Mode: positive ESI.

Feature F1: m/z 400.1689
58.9633:39 70.0654:242[C4H8N+] 71.0860:76[C5H11+] 79.9188:44 85.1009:73[C6H13+] 89.0595:78 101.0595:78[C5H9O2+] 108.9044:40 111.0439:65[C6H7O2+] 133.0858:74 147.0653:58 221.1070:999[C15H13N2+] 247.1236:47 269.0740:90[C15H13N2OS+] 322.1462:49[C17H24NO3S+ loss of C4H2N2] 352.2017:360[C21H26N3O2+ loss of OS] 400.1696:420[C21H26N3O3S+ (precursor)]
What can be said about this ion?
[M+H]+ of C21H25N3O3S, probably Quetiapine Sulfoxide, [O-][S+]1c2ccccc2N=C(N2CCN(CCOCCO)CC2)c2ccccc21. Class: Benzothiazepines. RT = 191 s.
Chance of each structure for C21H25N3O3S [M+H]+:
- Quetiapine Sulfoxide, [O-][S+]1c2ccccc2N=C(N2CCN(CCOCCO)CC2)c2ccccc21: 0.90
- not listed: 0.10

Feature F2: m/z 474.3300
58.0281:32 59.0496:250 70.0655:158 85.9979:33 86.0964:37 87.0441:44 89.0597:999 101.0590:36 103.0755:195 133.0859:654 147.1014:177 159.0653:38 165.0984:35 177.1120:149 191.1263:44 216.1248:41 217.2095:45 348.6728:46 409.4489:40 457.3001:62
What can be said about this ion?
Small ions: 147.1014 C7H15O3+, 133.0859 C6H13O3+, 103.0755 C5H11O2+, 89.0597 C4H9O2+, 70.0655 C4H8N+, 59.0496 C3H7O+. Possible markers: 133.0859 (polyethylene glycol unit), 89.0597 (polyethylene glycol unit), 70.0655 (proline immonium). RT = 195 s

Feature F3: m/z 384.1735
70.0654:87[C4H8N+] 86.0965:154[C5H12N+] 87.0443:152[C4H7O2+] 89.0596:166 106.0498:31 133.0860:35 158.1174:50[C8H16NO2+] 183.1488:34 213.1233:37 221.1085:151 253.0789:999[C15H13N2S+] 254.0815:49 279.0942:182[C17H15N2S+] 384.1735:428[C21H26N3O2S+ (precursor)]
Identity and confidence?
[M+H]+ of C21H25N3O2S, probably Quetiapine, OCCOCCN1CCN(C2=Nc3ccccc3Sc3ccccc32)CC1. Class: Benzothiazepines. RT = 214 s.
Chance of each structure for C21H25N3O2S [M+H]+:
- Quetiapine, OCCOCCN1CCN(C2=Nc3ccccc3Sc3ccccc32)CC1: 0.87
- not listed: 0.13

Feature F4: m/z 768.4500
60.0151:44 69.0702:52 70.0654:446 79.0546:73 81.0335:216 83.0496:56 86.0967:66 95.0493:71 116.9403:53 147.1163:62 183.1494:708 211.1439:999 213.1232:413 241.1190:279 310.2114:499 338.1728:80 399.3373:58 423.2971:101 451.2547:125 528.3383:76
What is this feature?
Small ions: 147.1163 C11H15+, 95.0493 C6H7O+, 86.0967 C5H12N+, 83.0496 C5H7O+, 81.0335 C5H5O+, 79.0546 C6H7+, 70.0654 C4H8N+, 69.0702 C5H9+. Possible markers: 70.0654 (proline immonium). RT = 216 s

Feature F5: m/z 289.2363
52.9059:47 55.0547:131[C4H7+] 57.0702:142[C4H9+] 69.0701:107[C5H9+] 81.0698:79[C6H9+] 83.0855:999[C6H11+] 89.0596:613 90.9766:320 92.0764:58 97.1008:81[C7H13+] 100.0113:58 133.0859:129 151.0963:73[C6H15O4+] 233.7991:65
Best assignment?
Likely formula C16H32O4 ([M+H]+, ion C16H33O4+). RT = 243 s.
Chance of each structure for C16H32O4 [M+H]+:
- CC1CCC(C(C)C)C(OCCOCCOCCO)C1: 0.39
- 2-[2-[2-[(E)-dec-5-enoxy]ethoxy]ethoxy]ethanol, CCCCC=CCCCCOCCOCCOCCO: 0.11
- not listed: 0.50

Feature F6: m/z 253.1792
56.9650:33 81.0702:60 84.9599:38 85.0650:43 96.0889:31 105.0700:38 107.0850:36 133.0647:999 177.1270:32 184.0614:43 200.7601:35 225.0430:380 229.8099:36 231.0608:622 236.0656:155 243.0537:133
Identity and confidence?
Ion formula C15H25O3+; adduct and structure open. A better scan would help confirm this. Much of the strong signal is not assigned to this ion. RT = 246 s

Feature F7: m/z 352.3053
55.0547:109[C4H7+] 57.0704:234[C4H9+] 66.9109:46 69.0701:197[C5H9+] 81.0703:63[C6H9+] 83.0857:999[C6H11+] 85.0286:55[C4H5O2+] 89.0597:873 97.1012:238[C7H13+] 101.0599:46[C5H9O2+] 107.0704:58[C4H11O3+] 110.0880:46 123.1169:56[C9H15+] 133.0859:448 151.0966:728[C6H15O4+] 195.1223:87[C8H19O5+] 291.3377:64 302.9438:54 307.2466:319 323.9602:55 345.8122:64
What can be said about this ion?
Tentatively 2-[2-[2-(2-decoxyethoxy)ethoxy]ethoxy]ethanol, CCCCCCCCCCOCCOCCOCCOCCO or a related isomer (C18H38O5, [M+NH4]+). Class: Organooxygen compounds. RT = 249 s.
Chance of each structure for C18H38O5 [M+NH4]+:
- 12-[2-[2-(2-hydroxyethoxy)ethoxy]ethoxy]dodecan-1-ol, OCCCCCCCCCCCCOCCOCCOCCO: 0.20
- 2-[2-[2-(2-decoxyethoxy)ethoxy]ethoxy]ethanol, CCCCCCCCCCOCCOCCOCCOCCO: 0.13
- not listed: 0.67

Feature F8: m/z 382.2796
69.0701:311[C5H9+] 81.0700:223[C6H9+] 83.0856:103[C6H11+] 87.0443:34 89.0596:520[C4H9O2+] 93.0698:121[C7H9+] 95.0855:209[C7H11+] 97.0646:185[C6H9O+] 99.0439:242[C5H7O2+] 101.0596:38 107.0700:44[C4H11O3+] 107.0854:219[C8H11+] 109.1009:189[C8H13+] 111.0803:42[C7H11O+] 111.1166:134[C8H15+] 115.0753:31 133.0855:174[C6H13O3+] 135.1166:463[C10H15+] 151.0960:33 153.1273:999[C10H17O+] 155.0704:44[C8H11O3+] 171.1377:114[C10H19O2+] 177.1121:43[C8H17O4+] 195.1227:295[C8H19O5+] 197.1534:928[C12H21O2+] 198.1565:46 215.1645:154 259.1904:217 347.2425:844[C18H35O6+ loss of H2O + NH3] 348.2463:98 365.2523:35
Identity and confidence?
Tentatively O=C(CCCCCCCCCO)OCCOCCOCCOCCO or a related isomer (C18H36O7, [M+NH4]+). RT = 250 s.
Chance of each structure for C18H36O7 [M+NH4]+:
- O=C(CCCCCCCCCO)OCCOCCOCCOCCO: 0.37
- not listed: 0.63

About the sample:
Organism or sample type: Homo sapiens
MS platform: Q Exactive
Preparation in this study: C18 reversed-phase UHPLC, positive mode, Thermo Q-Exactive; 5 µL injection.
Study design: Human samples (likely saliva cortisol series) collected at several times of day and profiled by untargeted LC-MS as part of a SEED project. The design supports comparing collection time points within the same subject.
This injection: method: C18 reversed-phase, positive mode, Q Exactive; time: 10:00
Study: SEED - - part 1 Jan 2018
Accession: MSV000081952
